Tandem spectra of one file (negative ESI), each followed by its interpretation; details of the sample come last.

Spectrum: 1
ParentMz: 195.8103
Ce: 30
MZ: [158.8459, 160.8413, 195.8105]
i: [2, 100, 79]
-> Reads as inorganic or metal-containing ion. (p = 0.80). RT 1.0 min.

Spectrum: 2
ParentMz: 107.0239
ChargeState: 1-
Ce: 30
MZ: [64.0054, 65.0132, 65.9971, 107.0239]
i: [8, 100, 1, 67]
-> Best ion formula, uncertain: C5H3N2O-. Possibly formed in the source. (p = 0.60). RT 1.0 min.
Assigned peaks: 107.0239 precursor; 65.0132 C3HN2- loss of C2H2O

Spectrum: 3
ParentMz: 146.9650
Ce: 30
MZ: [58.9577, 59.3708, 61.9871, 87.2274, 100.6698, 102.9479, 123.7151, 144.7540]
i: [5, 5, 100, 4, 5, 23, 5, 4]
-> Reads as inorganic or metal-containing ion. This scan alone may not settle the call. (p = 0.76). RT 1.0 min.

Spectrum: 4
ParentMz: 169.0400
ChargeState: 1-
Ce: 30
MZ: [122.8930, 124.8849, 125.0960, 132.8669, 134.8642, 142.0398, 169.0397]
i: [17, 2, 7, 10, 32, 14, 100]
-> Best ion formula, uncertain: C10H5N2O-. This ion alone may not settle the call. RT 1.0 min.

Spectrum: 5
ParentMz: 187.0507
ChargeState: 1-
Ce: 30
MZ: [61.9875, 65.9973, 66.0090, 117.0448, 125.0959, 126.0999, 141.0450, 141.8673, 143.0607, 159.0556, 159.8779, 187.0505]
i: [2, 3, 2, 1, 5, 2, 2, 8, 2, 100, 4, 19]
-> Best ion formula, uncertain: C10H7N2O2-. (p = 0.73). RT 1.0 min.
Assigned peaks: 187.0505 precursor; 159.0556 C9H7N2O- loss of CO

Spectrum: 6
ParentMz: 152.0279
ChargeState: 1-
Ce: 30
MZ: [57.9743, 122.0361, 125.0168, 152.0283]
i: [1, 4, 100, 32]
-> C6H6N3S-; most likely C6H7N3S as [M-H]-. No structure assigned. (p = 0.85). RT 1.0 min.
Assigned peaks: 152.0283 precursor; 125.0168 C5H5N2S- loss of HCN

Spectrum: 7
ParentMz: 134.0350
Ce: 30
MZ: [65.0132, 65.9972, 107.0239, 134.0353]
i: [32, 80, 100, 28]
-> C6H4N3O-; most likely C6H5N3O as [M-H]-. No structure assigned. (p = 0.77). RT 1.0 min.
Chance of each structure for C6H5N3O [M-H]-: 0.07 1H-pyrrolo[3,4-c]oxazin-3-imine, N=c1cc2cncc-2[nH]o1; 0.07 cyclopenta[c][1,2,5]oxadiazol-3-ylmethanimine, N=Cn1onc2cccc1-2; 0.05 1H-pyrrolo[3,2-c]oxazin-3-imine, N=c1cc2nccc-2[nH]o1; 0.03 pyrrolo[3,2-c][1,2]oxazol-1-ylmethanimine, N=Cn1occ2nccc1-2; 0.78 other
Assigned peaks: 134.0353 precursor; 107.0239 C5H3N2O- loss of HCN; 65.9972 C3NO- loss of C3H4N2; 65.0132 C3HN2- loss of C3H3NO

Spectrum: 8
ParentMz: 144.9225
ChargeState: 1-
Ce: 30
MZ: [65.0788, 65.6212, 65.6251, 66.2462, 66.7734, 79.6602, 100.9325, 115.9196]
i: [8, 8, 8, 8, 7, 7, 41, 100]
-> Reads as inorganic or metal-containing ion. (p = 0.80). RT 1.0 min.

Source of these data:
Species: Arabidopsis thaliana
Acquired on: Thermo Q Exactive HF hybrid Orbitrap
Sample: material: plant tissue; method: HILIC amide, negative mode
Study: Arabidopsis Nit1 knockout metabolomics
